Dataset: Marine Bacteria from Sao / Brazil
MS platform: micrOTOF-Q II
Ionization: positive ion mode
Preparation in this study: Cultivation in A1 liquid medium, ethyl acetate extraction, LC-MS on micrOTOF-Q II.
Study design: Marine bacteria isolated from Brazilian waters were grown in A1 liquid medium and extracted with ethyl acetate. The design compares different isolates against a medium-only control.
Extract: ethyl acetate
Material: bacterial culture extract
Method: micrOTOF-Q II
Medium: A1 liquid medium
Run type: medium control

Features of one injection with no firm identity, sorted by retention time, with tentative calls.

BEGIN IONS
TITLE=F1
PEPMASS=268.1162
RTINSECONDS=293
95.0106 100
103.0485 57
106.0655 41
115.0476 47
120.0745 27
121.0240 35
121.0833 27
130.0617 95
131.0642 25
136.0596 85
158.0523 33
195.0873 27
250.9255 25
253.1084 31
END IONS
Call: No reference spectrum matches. No formula scored well. By mass alone: 106.0655 C7H8N+, 103.0485 C3H7N2O2+.

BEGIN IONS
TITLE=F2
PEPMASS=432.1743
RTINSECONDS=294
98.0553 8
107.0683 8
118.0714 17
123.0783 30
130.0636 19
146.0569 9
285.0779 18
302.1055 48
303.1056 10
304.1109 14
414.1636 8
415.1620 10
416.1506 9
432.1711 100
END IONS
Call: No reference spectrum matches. No formula scored well. By mass alone: 107.0683 C4H11O3+.

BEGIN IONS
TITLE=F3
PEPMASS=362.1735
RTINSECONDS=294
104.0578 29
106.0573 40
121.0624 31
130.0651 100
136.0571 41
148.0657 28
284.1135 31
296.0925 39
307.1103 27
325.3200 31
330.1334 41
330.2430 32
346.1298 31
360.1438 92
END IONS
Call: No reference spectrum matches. No formula scored well. By mass alone: 130.0651 C9H8N+. Often a marker: 130.0651 (indole methylene); isomers are possible.

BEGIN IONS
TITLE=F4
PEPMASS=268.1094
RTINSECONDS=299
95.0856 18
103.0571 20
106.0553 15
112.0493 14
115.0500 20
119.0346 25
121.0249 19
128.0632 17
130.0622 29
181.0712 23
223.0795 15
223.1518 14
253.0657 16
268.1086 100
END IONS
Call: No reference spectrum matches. No formula scored well. Mass differences fit C6H10O5 to 106.0553. By mass alone: 95.0856 C7H11+.

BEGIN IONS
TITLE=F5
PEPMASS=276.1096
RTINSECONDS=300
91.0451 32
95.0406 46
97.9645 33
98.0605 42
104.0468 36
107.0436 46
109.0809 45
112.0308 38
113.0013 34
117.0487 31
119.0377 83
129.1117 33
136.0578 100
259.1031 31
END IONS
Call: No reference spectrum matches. No formula scored well. By mass alone: 129.1117 C5H13N4+.

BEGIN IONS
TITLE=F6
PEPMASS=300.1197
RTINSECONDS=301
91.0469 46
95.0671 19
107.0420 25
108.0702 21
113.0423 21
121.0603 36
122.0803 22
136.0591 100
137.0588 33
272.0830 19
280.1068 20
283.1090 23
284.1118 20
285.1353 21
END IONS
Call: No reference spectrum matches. No formula scored well. By mass alone: 122.0803 C4H12NO3+.

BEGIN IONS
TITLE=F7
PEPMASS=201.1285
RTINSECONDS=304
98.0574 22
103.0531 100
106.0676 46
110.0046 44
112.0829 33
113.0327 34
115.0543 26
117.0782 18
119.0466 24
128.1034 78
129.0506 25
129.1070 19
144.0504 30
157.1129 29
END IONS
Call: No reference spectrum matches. No formula scored well. By mass alone: 115.0543 C9H7+.

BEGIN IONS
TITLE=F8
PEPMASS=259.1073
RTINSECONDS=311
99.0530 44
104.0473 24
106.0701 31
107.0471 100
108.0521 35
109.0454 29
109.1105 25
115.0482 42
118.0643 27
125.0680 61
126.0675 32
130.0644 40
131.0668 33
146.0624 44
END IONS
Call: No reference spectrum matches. No formula scored well. By mass alone: 130.0644 C9H8N+, 115.0482 C4H7N2O2+. Often a marker: 130.0644 (indole methylene); isomers are possible.

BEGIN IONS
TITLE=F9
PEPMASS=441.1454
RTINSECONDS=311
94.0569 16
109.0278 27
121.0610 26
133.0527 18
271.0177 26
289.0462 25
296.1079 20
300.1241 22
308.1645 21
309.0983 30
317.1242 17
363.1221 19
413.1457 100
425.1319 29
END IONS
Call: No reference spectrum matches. Formula candidates: C18H25N4O7S+, score 0.08. Mass differences fit CO to 413.1457, C5H8O4 to 309.0983, C2H8NO4P to 300.1241.

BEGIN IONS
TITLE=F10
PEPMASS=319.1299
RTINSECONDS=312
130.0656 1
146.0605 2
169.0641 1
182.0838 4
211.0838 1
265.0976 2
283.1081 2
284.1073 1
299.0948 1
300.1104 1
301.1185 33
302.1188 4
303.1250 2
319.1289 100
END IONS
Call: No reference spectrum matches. Formula candidates: C16H19N2O5+, score 0.80. If right, neutral C16H18N2O5, [M+H]+. Assuming C16H19N2O5+: assigned ions: 301.1185 C16H17N2O4+, 283.1081 C16H15N2O3+, 265.0976 C16H13N2O2+, 146.0605 C9H8NO+.

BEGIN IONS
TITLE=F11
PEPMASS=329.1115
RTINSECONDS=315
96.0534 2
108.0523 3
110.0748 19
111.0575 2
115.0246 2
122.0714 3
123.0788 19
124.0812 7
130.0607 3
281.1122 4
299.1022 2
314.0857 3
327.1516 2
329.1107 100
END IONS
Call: Best ion formula, uncertain: C15H18N2NaO5+. Another ion of the same compound would help confirm this.
Assigned peaks: 115.0246 C5H4N2Na+; 130.0607 C7H9NNa+; 281.1122 C13H17N2O5+ (C2HNa lost); 329.1107 C15H18N2NaO5+ precursor

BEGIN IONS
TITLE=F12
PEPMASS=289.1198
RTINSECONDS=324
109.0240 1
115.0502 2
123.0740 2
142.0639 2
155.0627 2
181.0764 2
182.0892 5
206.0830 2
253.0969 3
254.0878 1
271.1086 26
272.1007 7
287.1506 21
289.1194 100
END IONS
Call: Best ion formula, uncertain: C15H17N2O4+.

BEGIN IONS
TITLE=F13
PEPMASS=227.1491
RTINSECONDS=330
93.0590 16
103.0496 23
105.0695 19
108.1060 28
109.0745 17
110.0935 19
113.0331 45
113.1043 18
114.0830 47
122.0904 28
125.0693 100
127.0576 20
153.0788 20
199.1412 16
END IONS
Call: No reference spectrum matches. No formula scored well. By mass alone: 113.0331 C4H5N2O2+.

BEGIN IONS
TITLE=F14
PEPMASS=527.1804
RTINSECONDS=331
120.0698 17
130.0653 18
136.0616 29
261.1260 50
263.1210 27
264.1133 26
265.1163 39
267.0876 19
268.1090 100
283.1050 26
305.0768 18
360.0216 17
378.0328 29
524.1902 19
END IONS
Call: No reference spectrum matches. No formula scored well. By mass alone: 130.0653 C9H8N+. Often a marker: 130.0653 (indole methylene); isomers are possible.

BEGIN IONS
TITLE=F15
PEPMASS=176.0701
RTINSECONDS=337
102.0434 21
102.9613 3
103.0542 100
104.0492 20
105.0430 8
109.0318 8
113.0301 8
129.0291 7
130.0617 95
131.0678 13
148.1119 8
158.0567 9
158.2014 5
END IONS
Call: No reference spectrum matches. No formula scored well. By mass alone: 104.0492 C7H6N+, 103.0542 C8H7+.

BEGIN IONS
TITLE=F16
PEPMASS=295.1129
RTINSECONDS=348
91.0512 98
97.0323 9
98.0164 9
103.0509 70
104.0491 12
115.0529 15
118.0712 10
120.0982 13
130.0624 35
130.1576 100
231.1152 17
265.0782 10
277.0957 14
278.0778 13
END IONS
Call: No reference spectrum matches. No formula scored well. By mass alone: 104.0491 C7H6N+.

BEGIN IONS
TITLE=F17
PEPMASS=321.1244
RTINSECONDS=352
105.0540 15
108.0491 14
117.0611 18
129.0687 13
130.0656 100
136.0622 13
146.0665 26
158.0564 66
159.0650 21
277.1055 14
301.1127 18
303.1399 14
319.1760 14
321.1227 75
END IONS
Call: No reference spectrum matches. No formula scored well. By mass alone: 105.0540 C4H9O3+.

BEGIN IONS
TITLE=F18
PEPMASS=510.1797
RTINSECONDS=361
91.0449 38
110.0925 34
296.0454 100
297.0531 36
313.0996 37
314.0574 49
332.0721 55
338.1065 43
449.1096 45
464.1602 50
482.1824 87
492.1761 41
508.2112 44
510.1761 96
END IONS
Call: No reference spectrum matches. No formula scored well. Mass differences fit CO to 482.1824.

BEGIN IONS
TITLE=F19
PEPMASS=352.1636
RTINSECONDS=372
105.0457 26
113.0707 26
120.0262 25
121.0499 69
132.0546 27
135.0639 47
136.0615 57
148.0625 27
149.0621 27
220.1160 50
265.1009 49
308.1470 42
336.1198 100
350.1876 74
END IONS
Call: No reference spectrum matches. No formula scored well. Mass differences fit C5H8O4 to 220.1160. By mass alone: 113.0707 C5H9N2O+.

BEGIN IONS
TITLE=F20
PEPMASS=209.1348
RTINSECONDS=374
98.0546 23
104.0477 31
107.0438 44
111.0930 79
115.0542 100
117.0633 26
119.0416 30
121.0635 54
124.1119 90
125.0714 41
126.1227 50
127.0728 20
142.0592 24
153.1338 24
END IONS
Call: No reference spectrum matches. No formula scored well.

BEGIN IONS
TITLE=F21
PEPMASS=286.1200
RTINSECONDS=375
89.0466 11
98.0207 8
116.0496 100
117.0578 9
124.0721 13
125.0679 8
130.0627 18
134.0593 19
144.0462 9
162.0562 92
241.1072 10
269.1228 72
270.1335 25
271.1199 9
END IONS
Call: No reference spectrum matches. No formula scored well. By mass alone: 116.0496 C8H6N+.

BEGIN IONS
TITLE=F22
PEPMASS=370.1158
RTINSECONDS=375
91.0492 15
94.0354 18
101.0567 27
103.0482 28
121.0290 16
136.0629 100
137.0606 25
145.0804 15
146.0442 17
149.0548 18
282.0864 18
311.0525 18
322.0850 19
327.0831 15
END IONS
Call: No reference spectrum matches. No formula scored well. By mass alone: 103.0482 C3H7N2O2+.

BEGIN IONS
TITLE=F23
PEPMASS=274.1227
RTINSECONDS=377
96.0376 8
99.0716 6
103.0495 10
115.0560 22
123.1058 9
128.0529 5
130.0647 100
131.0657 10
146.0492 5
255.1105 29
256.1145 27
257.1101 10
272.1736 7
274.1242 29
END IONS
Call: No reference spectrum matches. Formula candidates: C11H20N3O3S+, score 0.21. By mass alone: 130.0647 C9H8N+. Often a marker: 130.0647 (indole methylene); isomers are possible.

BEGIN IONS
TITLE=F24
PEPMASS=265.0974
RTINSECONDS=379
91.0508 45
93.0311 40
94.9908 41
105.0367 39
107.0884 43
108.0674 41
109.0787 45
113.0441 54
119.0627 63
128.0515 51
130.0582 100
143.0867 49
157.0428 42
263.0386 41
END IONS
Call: Best ion formula, uncertain: C16H13N2O2+. Another ion of the same compound would help confirm this.

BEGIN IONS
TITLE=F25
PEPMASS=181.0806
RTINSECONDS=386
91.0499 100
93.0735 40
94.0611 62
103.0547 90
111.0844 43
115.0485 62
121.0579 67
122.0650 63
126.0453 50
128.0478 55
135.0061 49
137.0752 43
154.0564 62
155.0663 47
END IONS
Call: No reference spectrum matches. No formula scored well. Mass differences fit C2H4O2 to 121.0579. By mass alone: 115.0485 C4H7N2O2+.

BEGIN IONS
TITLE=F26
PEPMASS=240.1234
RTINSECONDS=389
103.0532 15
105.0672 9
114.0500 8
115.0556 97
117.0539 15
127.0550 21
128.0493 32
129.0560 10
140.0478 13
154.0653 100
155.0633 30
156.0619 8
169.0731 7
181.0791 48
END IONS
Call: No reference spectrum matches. No formula scored well. By mass alone: 117.0539 C5H9O3+.

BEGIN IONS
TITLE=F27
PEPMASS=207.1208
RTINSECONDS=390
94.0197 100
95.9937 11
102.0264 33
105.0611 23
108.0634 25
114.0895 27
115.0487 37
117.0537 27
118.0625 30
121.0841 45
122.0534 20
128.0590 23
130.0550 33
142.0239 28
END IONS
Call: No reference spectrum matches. No formula scored well. By mass alone: 121.0841 C5H13O3+, 117.0537 C5H9O3+.

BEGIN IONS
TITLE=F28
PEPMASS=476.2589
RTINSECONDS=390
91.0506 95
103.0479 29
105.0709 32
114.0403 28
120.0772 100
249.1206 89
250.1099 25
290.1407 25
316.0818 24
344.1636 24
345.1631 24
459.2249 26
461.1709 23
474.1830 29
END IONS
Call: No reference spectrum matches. No formula scored well. Mass differences fit NH3 to 459.2249.

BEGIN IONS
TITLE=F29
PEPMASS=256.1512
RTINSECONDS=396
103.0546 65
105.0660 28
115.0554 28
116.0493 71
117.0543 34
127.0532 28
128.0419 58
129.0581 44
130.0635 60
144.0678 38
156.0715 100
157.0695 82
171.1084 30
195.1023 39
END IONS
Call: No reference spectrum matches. No formula scored well.
